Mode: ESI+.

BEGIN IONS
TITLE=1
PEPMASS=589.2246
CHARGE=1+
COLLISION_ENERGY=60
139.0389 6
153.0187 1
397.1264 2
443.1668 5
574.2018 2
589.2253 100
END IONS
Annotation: Tentatively COc1cc(C2c3c(cc(OC)c(O)c3OC)CC(CO)C2COC2OC(C)C(O)C(O)C2O)cc(OC)c1O or a related isomer (C28H38O12, [M+Na]+). Eluted at 5.2 min.
Ranked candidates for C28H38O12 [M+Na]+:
- COc1cc(C2c3c(cc(OC)c(O)c3OC)CC(CO)C2COC2OC(C)C(O)C(O)C2O)cc(OC)c1O: 0.12
- COc1cc(C2c3c(cc(OC)c(O)c3OC)CC(COC3OC(C)C(O)C(O)C3O)C2CO)cc(OC)c1O: 0.04
- not listed: 0.84

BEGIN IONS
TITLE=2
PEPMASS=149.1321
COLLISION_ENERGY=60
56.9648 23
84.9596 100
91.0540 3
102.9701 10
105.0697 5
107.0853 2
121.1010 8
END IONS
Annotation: Ion formula probably C11H17+. Much of the strong signal is not assigned to this ion. The spectrum may be mixed. Eluted at 6.0 min.

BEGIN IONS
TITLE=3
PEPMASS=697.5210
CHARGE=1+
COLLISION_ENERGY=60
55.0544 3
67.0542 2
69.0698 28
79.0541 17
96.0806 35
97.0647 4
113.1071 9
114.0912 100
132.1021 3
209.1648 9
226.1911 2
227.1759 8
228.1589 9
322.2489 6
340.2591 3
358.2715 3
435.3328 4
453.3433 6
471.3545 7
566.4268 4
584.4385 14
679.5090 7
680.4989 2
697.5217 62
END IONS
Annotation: Likely NCCCCCC(=O)NCCCCCC(=O)NCCCCCC(=O)NCCCCCC(=O)NCCCCCC(=O)NCCCCCC(=O)O (C36H68N6O7, [M+H]+). Eluted at 5.8 min.
Ranked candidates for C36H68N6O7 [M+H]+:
- NCCCCCC(=O)NCCCCCC(=O)NCCCCCC(=O)NCCCCCC(=O)NCCCCCC(=O)NCCCCCC(=O)O: 0.74
- not listed: 0.26

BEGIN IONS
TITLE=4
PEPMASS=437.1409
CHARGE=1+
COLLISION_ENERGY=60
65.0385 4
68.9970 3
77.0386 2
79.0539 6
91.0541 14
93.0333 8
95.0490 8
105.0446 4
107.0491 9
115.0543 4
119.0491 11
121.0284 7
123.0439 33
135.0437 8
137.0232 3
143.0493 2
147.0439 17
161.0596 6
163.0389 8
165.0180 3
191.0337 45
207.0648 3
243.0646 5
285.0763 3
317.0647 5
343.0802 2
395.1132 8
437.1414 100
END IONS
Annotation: Tentative formulas, best first: C17H21N6O8+ (score 0.54, explains 95%); C19H26NaO10+ (score 0.40, explains 88%). If right, neutral C17H20N6O8, [M+H]+. By mass alone: 123.0439 C7H7O2+, 107.0491 C7H7O+, 91.0541 C7H7+. Often a marker: 91.0541 (benzyl or tropylium); isomers are possible. Eluted at 5.6 min.

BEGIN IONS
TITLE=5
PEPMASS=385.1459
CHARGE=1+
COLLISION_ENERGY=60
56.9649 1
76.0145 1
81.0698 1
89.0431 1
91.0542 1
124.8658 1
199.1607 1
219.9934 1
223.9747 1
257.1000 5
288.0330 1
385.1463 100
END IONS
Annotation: By mass alone: 91.0542 C7H7+, 81.0698 C6H9+. Eluted at 6.1 min.

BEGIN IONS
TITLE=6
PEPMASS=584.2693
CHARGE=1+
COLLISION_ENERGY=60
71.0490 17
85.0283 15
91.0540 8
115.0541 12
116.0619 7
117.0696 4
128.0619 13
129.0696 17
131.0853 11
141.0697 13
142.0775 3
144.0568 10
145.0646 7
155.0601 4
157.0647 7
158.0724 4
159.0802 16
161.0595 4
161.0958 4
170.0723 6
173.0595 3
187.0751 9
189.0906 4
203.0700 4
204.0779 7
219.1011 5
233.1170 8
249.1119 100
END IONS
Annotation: Tentatively COc1cc(C2c3c(cc(OC)c(O)c3OC)CC(CO)C2COC2OC(C)C(O)C(O)C2O)cc(OC)c1O or a related isomer (C28H38O12, [M+NH4]+). Likely class: Lignan glycosides. Eluted at 5.2 min.
Ranked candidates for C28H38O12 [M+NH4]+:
- COc1cc(C2c3c(cc(OC)c(O)c3OC)CC(CO)C2COC2OC(C)C(O)C(O)C2O)cc(OC)c1O: 0.14
- COc1cc(C2c3c(cc(OC)c(O)c3OC)CC(COC3OC(C)C(O)C(O)C3O)C2CO)cc(OC)c1O: 0.10
- not listed: 0.76

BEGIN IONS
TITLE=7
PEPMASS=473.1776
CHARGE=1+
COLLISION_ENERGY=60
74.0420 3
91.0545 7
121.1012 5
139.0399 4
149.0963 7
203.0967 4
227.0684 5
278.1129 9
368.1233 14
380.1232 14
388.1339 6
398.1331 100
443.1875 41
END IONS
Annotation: By mass alone: 149.0963 C10H13O+, 91.0545 C7H7+. Eluted at 5.3 min.

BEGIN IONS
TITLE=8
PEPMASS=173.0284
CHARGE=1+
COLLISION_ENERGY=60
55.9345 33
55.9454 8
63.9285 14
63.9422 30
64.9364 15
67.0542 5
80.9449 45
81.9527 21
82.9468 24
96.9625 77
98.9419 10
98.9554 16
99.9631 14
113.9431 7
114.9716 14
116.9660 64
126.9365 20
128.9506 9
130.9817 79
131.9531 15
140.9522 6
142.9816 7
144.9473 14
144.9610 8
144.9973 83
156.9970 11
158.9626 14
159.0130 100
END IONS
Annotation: Likely inorganic or metal-containing ion. Eluted at 6.4 min.

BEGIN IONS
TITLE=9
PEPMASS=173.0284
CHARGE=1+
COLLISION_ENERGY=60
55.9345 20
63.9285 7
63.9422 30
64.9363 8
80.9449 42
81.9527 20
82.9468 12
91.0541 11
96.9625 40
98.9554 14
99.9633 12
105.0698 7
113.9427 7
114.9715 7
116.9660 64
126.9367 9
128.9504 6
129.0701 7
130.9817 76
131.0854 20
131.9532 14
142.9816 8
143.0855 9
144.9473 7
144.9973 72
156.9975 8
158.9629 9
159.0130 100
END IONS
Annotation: Likely inorganic or metal-containing ion. This scan alone may not settle the call. Eluted at 5.5 min.

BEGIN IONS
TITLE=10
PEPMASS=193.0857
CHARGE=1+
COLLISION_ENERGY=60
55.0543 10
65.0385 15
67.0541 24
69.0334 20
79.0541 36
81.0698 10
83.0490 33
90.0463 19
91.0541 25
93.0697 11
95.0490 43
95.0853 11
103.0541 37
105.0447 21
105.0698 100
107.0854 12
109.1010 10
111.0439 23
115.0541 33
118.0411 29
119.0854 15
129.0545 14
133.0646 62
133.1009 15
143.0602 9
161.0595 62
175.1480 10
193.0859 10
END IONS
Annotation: Likely Sinapyl alcohol, COc1cc(C=CCO)cc(OC)c1O (C11H14O4, [M+H-H2O]+). The spectrum may be mixed. Eluted at 5.5 min.
Ranked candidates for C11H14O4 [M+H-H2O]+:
- Sinapyl alcohol, COc1cc(C=CCO)cc(OC)c1O: 0.79
- not listed: 0.21

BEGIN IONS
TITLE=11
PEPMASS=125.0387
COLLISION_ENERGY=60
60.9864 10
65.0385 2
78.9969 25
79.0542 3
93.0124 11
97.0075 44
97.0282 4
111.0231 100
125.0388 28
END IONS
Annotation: Likely aluminium adduct ion: AlC2H10O4+. Eluted at 5.3 min.

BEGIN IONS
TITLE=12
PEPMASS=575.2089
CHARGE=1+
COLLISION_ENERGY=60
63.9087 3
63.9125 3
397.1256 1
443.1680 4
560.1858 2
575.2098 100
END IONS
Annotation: [M+Na]+ of C27H36O12; probably Lyoniside, COc1cc(C2c3c(cc(OC)c(O)c3OC)CC(CO)C2COC2OCC(O)C(O)C2O)cc(OC)c1O or a near isomer. Eluted at 5.2 min.
Ranked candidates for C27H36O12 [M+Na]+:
- Lyoniside, COc1cc(C2c3c(cc(OC)c(O)c3OC)CC(CO)C2COC2OCC(O)C(O)C2O)cc(OC)c1O: 0.31
- COc1cc(C2c3c(cc(OC)c(O)c3OC)CC(COC3OCC(O)C(O)C3O)C2CO)cc(OC)c1O (in silico): 0.05
- not listed: 0.64

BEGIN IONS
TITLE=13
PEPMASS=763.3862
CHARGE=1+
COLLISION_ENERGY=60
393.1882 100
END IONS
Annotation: Ion formula probably C38H60NaO14+. Eluted at 6.0 min.

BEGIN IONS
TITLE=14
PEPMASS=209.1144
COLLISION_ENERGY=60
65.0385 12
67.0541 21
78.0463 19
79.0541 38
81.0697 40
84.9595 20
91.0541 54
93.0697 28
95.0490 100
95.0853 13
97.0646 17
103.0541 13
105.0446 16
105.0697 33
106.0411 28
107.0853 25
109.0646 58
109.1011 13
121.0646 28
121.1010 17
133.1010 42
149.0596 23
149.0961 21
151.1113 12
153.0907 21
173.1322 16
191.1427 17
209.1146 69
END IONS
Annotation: Ion C10H18NaO3+, likely [M+Na]+ of C10H18O3; structure open. The spectrum may be mixed. Eluted at 5.9 min.

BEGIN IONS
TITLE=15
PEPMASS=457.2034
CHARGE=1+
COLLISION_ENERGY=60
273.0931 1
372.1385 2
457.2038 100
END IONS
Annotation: Ion formula probably C20H34NaO10+. Another ion of the same compound would help confirm this. Eluted at 6.0 min.

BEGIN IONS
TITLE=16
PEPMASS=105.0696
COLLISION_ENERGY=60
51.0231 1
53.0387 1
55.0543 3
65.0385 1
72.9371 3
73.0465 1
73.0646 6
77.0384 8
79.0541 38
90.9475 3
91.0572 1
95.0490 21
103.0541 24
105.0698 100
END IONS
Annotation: Ion formula C8H9+; adduct and structure open. Eluted at 5.4 min.

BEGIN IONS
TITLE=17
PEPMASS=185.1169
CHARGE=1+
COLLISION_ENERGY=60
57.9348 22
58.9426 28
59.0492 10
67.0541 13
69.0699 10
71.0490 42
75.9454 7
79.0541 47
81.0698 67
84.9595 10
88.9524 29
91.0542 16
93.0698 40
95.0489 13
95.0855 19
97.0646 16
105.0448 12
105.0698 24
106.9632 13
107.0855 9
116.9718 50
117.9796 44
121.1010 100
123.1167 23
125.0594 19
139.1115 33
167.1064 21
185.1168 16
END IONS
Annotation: Ion C10H17O3+, likely [M+H]+ of C10H16O3; structure open. Eluted at 5.4 min.

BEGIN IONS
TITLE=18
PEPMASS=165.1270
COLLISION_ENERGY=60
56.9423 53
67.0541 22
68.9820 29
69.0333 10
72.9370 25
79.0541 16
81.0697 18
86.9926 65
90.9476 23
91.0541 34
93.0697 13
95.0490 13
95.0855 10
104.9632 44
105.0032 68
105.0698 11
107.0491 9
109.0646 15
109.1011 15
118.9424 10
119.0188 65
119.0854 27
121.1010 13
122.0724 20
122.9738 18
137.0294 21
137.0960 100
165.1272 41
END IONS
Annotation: Ion formula C11H17O+; adduct and structure open. May be an in-source fragment. Much of the strong signal is not assigned to this ion. The spectrum may be mixed. Eluted at 6.3 min.

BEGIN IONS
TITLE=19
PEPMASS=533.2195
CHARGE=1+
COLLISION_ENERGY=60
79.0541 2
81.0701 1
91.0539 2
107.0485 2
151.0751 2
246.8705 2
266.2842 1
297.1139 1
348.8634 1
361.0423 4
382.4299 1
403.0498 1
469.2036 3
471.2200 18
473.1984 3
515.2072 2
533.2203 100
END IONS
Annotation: Ion formula probably C22H38NaO13+. Eluted at 5.6 min.

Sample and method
Mass spectrometer: Thermo Q Exactive Orbitrap
Run details: method: positive mode; run type: pooled QC; material: Plant; chromatography: Reversed phase; ACQUITY UPLC BEH C18 (100 x 2.1mm,1.7um)
Project: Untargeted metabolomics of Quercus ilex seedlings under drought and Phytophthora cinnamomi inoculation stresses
